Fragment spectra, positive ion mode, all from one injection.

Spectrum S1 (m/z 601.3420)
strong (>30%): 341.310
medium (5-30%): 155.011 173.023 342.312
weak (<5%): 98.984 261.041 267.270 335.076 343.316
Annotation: Ion formula C27H54O12P+; adduct and structure open. Observed at 444 s.

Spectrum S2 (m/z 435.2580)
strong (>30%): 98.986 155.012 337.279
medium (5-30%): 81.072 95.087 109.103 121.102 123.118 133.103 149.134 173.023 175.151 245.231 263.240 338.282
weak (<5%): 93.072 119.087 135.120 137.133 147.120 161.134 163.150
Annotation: Precursor loses H3PO4 to 337.279. Fragments with one fitting formula: 149.134 C11H17+, 123.118 C9H15+, 121.102 C9H13+, 109.103 C8H13+, 95.087 C7H11+, 81.072 C6H9+. Observed at 429 s.

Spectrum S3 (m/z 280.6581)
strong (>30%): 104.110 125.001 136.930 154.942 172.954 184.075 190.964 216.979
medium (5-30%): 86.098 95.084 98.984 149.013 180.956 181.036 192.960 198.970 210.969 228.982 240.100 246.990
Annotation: Likely inorganic or metal-containing ion. This scan alone may not settle the call. Observed at 426 s.

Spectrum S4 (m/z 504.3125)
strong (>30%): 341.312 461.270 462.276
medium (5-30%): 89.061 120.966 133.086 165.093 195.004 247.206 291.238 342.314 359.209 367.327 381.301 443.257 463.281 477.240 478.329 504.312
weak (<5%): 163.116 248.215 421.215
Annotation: Ion formula C23H48NNaO7P+; adduct and structure open. This scan alone may not settle the call. Observed at 457 s.

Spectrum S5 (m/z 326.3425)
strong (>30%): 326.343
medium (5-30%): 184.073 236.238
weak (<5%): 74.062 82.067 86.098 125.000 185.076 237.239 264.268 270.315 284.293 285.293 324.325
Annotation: Precursor loses C3H6 to 284.293. Fragments with one fitting formula: 86.098 C5H12N+, 74.062 C3H8NO+. Observed at 589 s.

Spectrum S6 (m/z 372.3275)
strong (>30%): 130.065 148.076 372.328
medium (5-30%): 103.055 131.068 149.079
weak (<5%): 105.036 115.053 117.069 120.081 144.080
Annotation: Ion C25H42NO+, likely [M+H]+ of C25H41NO; structure open. Observed at 575 s.
Structure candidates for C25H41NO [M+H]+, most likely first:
  N-hexadecyl-3-phenylprop-2-enamide, CCCCCCCCCCCCCCCCNC(=O)C=Cc1ccccc1 (0.21)
  CCCCCCCCCCCCCCCC[N+]([O-])=CC=Cc1ccccc1 (in silico) (0.15)
  other (0.64)
Fragment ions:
  372.328 C25H42NO+ precursor
  148.076 C9H10NO+
  130.065 C9H8N+
  117.069 C9H9+
  115.053 C9H7+
  103.055 C8H7+

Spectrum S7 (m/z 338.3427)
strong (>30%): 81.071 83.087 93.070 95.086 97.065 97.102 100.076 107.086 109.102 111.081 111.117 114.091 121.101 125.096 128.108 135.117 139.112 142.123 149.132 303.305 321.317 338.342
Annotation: Tentatively the lipid FA 22:1 amide (C22H43NO, [M+H]+). Observed at 585 s.
Fragment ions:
  338.342 C22H44NO+ precursor
  321.317 C22H41O+ (NH3 lost)
  303.305 C22H39+ (H2O + NH3 lost)
  149.132 C11H17+ (C11H27NO lost)
  142.123 C8H16NO+ (C14H28 lost)
  139.112 C9H15O+ (C13H29N lost)
  135.117 C10H15+
  128.108 C7H14NO+
  125.096 C8H13O+
  121.101 C9H13+
  114.091 C6H12NO+
  111.117 C8H15+
  111.081 C7H11O+
  109.102 C8H13+
  107.086 C8H11+
  100.076 C5H10NO+
  97.102 C7H13+
  97.065 C6H9O+
  95.086 C7H11+
  93.070 C7H9+
  83.087 C6H11+
  81.071 C6H9+

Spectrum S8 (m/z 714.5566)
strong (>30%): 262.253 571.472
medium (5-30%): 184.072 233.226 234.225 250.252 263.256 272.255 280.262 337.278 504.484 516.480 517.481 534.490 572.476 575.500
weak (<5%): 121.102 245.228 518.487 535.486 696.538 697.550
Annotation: Tentatively the lipid HexCer 34:2;O3 (C40H75NO9, [M+H]+). Observed at 597 s.
Fragment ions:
  696.538 C40H74NO8+ (H2O lost)
  575.500 C37H67O4+ (C3H9NO5 lost)
  571.472 C37H63O4+ (C3H13NO5 lost)
  535.486 C38H63O+ (C2H13NO8 lost)
  534.490 C34H64NO3+ (C6H12O6 lost)
  516.480 C34H62NO2+ (C6H14O7 lost)
  280.262 C18H34NO+
  262.253 C18H32N+
  250.252 C17H32N+
  233.226 C17H29+

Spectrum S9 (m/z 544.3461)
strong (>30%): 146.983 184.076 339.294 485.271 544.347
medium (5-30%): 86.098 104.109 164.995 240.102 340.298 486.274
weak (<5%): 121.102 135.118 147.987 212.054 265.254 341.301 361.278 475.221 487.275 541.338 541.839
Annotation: Probably LPC 20:4, C28H50NO7P, as [M+H]+. Observed at 425 s.
Fragment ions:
  485.271 C25H42O7P+ (C3H9N lost)
  184.076 C12H10NO+
  164.995 C4H6O5P+
  146.983 C4H4O4P+
  104.109 C5H14NO+

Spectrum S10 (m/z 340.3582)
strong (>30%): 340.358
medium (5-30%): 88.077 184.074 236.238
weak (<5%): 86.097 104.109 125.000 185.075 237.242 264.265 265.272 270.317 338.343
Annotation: Fragments with one fitting formula: 88.077 C4H10NO+, 86.097 C5H12N+. Observed at 598 s.

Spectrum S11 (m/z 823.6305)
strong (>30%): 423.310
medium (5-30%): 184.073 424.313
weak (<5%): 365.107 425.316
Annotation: Best ion formula, uncertain: C46H88NaO10+. Observed at 570 s.

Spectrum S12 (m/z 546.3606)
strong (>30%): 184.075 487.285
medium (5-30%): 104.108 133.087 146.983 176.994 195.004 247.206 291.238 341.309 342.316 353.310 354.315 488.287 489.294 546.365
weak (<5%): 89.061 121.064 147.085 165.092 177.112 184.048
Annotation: Tentatively the lipid LPC 18:0 (C26H54NO7P, [M+Na]+). Observed at 461 s.
Fragment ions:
  489.294 C23H47NaO7P+ (C3H7N lost)
  487.285 C23H45NaO7P+ (C3H9N lost)
  165.092 C10H13O2+
  121.064 C8H9O+
  104.108 C5H14NO+

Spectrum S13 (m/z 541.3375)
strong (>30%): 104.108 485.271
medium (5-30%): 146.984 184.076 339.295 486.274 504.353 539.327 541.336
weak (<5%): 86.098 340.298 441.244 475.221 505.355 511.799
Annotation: Precursor loses C4H8 to 485.271. Fragments with one fitting formula: 104.108 C5H14NO+. Often a marker: 104.108 (choline); isomers are possible. Observed at 432 s.

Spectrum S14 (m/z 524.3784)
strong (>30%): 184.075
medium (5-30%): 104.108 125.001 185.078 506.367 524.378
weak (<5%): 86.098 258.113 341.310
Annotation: Ion formula C26H55NO7P+; adduct and structure open. Likely class: Glycerophospholipids. This scan alone may not settle the call. Observed at 459 s.
Fragment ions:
  125.001 C2H6O4P+
  104.108 C5H14NO+

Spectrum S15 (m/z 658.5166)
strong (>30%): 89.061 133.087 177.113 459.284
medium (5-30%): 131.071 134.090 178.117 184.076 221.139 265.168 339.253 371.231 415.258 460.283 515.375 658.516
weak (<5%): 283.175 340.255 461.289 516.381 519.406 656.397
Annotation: Best ion formula, uncertain: C33H72NO11+. Observed at 485 s.
Structure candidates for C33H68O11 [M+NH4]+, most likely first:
  C13-Alcohol-10-ethoxylate, CCCCCCCCCCCCCOCCOCCOCCOCCOCCOCCOCCOCCOCCOCCO (0.18)
  CCCCCCCCCCCC(C)OCCOCCOCCOCCOCCOCCOCCOCCOCCOCCO (0.06)
  other (0.76)
Fragment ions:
  658.516 C33H72NO11+ precursor
  459.284 C20H43O11+ (C13H29N lost)
  415.258 C18H39O10+
  371.231 C16H35O9+
  339.253 C20H35O4+
  283.175 C12H27O7+
  221.139 C10H21O5+
  184.076 C12H10NO+
  177.113 C8H17O4+
  133.087 C6H13O3+
  131.071 C6H11O3+
  89.061 C4H9O2+

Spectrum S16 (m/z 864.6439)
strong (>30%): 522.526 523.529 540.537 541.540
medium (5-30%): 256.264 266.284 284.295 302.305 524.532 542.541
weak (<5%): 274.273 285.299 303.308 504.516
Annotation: Tentatively the lipid Hex2Cer 34:0;O2 (C46H89NO13, [M+H]+). Observed at 617 s.
Fragment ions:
  540.537 C34H70NO3+
  522.526 C34H68NO2+
  504.516 C34H66NO+
  302.305 C18H40NO2+
  284.295 C18H38NO+
  266.284 C18H36N+
  256.264 C16H34NO+

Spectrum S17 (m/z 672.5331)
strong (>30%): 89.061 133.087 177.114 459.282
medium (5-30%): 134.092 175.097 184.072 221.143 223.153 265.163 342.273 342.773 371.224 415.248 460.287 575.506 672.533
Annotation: Ion C34H74NO11+, likely [M+NH4]+ of C34H70O11; structure open. Likely class: Organooxygen compounds. Observed at 507 s.
Structure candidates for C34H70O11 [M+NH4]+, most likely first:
  CCCCCCCCCCCCCCOCCOCCOCCOCCOCCOCCOCCOCCOCCOCCO (0.49)
  other (0.51)
Fragment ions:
  672.533 C34H74NO11+ precursor
  459.282 C20H43O11+
  371.224 C16H35O9+
  265.163 C12H25O6+
  223.153 C10H23O5+
  177.114 C8H17O4+
  175.097 C8H15O4+
  133.087 C6H13O3+
  89.061 C4H9O2+

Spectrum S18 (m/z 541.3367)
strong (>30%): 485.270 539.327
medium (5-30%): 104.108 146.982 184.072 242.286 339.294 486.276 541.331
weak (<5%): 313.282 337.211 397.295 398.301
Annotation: Precursor loses C4H8 to 485.270. Fragments with one fitting formula: 104.108 C5H14NO+. Often a marker: 104.108 (choline); isomers are possible. Observed at 433 s.

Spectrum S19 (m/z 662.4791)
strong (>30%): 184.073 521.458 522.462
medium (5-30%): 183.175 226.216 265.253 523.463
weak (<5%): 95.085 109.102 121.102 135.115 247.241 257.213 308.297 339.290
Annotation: Precursor loses C2H8NO4P to 521.458. Formula candidates: C35H69NO8P+ (score 0.26, explains 95%); C42H64NO5+ (score 0.10, explains 95%). Observed at 613 s.

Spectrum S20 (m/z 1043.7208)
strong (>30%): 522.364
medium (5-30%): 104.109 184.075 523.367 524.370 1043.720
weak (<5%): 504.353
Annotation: Ion formula C52H105N2O14P2+; adduct and structure open. Much of the strong signal is not assigned to this ion. Observed at 431 s.

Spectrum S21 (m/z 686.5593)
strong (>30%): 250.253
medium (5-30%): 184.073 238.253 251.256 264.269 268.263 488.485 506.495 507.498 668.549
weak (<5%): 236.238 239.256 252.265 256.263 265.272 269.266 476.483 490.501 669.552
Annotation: Tentatively the lipid HexCer 33:1;O2 (C39H75NO8, [M+H]+). Observed at 611 s.
Fragment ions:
  668.549 C39H74NO7+ (H2O lost)
  506.495 C33H64NO2+ (C6H12O6 lost)
  488.485 C33H62NO+ (C6H14O7 lost)
  268.263 C17H34NO+
  264.269 C18H34N+
  250.253 C17H32N+
  238.253 C16H32N+

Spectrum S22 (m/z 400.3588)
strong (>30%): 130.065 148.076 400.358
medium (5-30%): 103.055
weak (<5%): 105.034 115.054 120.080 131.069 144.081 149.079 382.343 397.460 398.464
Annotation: Best ion formula, uncertain: C27H46NO+. This scan alone may not settle the call. Observed at 608 s.
Structure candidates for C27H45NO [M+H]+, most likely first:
  3-octadecylimino-1,2-dihydroinden-4-ol, CCCCCCCCCCCCCCCCCCN=C1CCc2cccc(O)c21 (0.16)
  other (0.84)
Fragment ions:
  400.358 C27H46NO+ precursor
  148.076 C9H10NO+
  130.065 C9H8N+
  115.054 C9H7+
  105.034 C7H5O+
  103.055 C8H7+

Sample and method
Source given for the study: food metagenome
Acquired on: maXis
Preparation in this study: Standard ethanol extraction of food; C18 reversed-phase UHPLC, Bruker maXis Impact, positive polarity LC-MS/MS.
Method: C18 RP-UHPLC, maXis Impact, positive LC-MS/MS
Material: Cucumber_cooked_fat_added_in_cooking
Extract: ethanol
Title: GFOP - Food - Plate13 complex
